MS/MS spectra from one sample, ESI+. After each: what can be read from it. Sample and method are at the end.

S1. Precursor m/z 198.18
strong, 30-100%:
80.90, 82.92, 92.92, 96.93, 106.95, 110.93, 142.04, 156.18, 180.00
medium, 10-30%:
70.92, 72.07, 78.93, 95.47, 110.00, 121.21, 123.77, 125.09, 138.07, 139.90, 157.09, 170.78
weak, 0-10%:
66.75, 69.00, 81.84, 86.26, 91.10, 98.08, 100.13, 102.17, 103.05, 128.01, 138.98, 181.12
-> Ion formula probably C12H24NO+. The call may need more than this one scan. Retention time: 51.6 min. Collision energy 35.

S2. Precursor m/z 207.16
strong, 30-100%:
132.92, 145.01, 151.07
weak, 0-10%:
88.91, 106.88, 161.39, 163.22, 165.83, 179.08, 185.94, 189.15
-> Ion formula probably C10H23O4+. The call may need more than this one scan. Retention time: 52.7 min. Collision energy 35.

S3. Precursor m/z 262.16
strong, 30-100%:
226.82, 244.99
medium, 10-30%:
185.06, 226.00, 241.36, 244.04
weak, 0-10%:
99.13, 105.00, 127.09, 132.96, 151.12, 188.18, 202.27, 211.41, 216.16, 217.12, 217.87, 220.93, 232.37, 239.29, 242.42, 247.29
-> Ion formula probably C12H24NO5+. The call may need more than this one scan. Retention time: 53.2 min. Collision energy 35.

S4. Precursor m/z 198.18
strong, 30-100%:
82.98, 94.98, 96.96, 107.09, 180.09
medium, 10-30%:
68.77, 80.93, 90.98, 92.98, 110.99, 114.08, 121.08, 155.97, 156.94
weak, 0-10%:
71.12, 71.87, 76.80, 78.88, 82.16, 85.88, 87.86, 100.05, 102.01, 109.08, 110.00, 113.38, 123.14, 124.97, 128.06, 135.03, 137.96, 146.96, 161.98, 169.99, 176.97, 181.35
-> Ion formula probably C12H24NO+. The call may need more than this one scan. Retention time: 53.3 min. Collision energy 35.

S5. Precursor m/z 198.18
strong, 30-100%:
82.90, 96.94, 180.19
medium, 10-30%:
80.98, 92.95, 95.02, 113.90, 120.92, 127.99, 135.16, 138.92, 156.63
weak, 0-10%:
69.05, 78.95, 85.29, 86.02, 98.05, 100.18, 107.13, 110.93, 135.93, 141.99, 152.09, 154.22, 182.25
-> Ion formula probably C12H24NO+. The call may need more than this one scan. The spectrum may be mixed. Retention time: 53.3 min. Collision energy 35.

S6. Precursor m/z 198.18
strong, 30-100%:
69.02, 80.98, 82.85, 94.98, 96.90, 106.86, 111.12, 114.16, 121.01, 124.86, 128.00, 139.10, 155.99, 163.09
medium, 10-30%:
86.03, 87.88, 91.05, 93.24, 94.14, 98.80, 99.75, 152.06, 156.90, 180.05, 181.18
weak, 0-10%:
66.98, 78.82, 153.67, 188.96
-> Ion formula probably C12H24NO+. The call may need more than this one scan. The spectrum may be mixed. Retention time: 53.7 min. Collision energy 35.

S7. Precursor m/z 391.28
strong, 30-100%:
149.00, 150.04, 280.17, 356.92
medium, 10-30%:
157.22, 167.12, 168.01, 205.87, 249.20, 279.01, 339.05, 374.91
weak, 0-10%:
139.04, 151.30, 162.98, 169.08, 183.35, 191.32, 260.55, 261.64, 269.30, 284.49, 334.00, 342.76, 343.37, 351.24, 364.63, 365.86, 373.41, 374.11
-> Ion formula probably C24H39O4+. The call may need more than this one scan. Retention time: 54.2 min. Collision energy 35.

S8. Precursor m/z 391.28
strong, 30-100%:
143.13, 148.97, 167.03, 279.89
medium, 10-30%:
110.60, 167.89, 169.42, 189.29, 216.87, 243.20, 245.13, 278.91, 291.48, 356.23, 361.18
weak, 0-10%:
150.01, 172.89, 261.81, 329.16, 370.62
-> Ion formula probably C24H39O4+. The call may need more than this one scan. Retention time: 54.6 min. Collision energy 35.

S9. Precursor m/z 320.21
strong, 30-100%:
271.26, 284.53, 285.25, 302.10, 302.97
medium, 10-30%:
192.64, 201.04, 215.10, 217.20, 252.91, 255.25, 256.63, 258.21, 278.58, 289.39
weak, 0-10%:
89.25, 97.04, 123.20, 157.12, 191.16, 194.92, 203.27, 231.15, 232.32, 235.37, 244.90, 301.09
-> Ion formula probably C15H30NO6+. The call may need more than this one scan. Retention time: 55.3 min. Collision energy 35.

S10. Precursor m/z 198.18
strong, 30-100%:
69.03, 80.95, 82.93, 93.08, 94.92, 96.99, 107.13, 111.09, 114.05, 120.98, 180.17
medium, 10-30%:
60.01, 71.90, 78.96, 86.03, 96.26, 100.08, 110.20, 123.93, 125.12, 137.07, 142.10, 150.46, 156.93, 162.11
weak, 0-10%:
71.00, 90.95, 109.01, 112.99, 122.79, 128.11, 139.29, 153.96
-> Ion formula probably C12H24NO+. The call may need more than this one scan. Retention time: 55.3 min. Collision energy 35.

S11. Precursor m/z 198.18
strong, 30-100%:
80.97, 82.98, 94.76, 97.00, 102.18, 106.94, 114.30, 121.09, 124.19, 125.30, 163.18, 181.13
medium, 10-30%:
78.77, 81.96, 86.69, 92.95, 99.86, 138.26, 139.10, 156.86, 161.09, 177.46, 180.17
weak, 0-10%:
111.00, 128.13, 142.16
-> Ion formula probably C12H24NO+. The call may need more than this one scan. Retention time: 55.7 min. Collision energy 35.

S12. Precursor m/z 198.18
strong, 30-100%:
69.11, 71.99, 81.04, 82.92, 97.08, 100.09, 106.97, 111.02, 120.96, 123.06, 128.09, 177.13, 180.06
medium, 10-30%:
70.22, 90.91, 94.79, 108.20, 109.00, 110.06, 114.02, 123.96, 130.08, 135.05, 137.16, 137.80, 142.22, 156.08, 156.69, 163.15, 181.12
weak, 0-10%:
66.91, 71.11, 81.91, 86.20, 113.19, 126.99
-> Ion formula probably C12H24NO+. The call may need more than this one scan. Retention time: 55.8 min. Collision energy 35.

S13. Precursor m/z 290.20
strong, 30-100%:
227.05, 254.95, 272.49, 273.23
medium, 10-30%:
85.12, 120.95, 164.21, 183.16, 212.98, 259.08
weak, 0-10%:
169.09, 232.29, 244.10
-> Ion formula probably C14H28NO5+. The call may need more than this one scan. Retention time: 55.9 min. Collision energy 35.

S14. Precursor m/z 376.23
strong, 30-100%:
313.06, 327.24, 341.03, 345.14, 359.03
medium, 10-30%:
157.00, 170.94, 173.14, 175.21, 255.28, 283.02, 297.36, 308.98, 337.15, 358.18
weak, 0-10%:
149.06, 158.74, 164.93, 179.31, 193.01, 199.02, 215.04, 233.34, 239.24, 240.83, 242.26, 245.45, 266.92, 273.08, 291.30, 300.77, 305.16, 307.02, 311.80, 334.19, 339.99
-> Ion formula probably C18H34NO7+. The call may need more than this one scan. Retention time: 55.9 min. Collision energy 35.

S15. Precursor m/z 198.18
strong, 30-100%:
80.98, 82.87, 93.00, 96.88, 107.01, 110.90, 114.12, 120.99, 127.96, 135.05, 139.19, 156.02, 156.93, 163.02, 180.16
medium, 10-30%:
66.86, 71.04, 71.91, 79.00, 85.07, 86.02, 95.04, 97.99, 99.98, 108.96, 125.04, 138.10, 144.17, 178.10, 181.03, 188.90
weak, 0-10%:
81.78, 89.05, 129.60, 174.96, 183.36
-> Ion formula probably C12H24NO+. The call may need more than this one scan. Retention time: 56.1 min. Collision energy 35.

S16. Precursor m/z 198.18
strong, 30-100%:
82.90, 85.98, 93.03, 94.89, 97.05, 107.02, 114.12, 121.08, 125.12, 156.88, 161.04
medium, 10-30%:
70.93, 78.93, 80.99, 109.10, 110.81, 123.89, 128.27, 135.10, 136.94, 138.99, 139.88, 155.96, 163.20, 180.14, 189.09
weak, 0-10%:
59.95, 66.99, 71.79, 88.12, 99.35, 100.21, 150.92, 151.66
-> Ion formula probably C12H24NO+. The call may need more than this one scan. Retention time: 56.2 min. Collision energy 35.

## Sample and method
Acquired on: LTQ-FT (Thermo Fisher Scientific)
Run details: blank or medium control
Project: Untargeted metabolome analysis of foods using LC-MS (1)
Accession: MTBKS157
